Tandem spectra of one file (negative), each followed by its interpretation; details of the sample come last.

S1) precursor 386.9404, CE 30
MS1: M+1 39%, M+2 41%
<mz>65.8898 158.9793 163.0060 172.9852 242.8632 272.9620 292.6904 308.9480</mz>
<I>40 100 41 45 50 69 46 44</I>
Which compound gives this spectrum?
Reads as inorganic or metal-containing ion. tR 2.4 min.

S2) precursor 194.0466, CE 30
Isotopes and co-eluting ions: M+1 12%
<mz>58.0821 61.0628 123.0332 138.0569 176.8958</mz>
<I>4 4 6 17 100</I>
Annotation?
Best ion formula, uncertain: C9H8NO4-. This scan alone may not settle the call. Much of the strong signal is not assigned to this ion. tR 3.0 min.

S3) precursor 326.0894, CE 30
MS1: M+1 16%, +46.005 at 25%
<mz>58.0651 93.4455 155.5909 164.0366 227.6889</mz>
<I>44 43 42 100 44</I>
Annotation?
Best ion formula, uncertain: C14H16NO8-. This scan alone may not settle the call. tR 3.2 min.

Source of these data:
Acquired on: Thermo Orbitrap Exploris 120
Treatment: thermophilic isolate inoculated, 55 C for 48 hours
Group: thermophile
Material: sterilized milk culture
Method: negative ion mode
Strain: isolate BR2
Run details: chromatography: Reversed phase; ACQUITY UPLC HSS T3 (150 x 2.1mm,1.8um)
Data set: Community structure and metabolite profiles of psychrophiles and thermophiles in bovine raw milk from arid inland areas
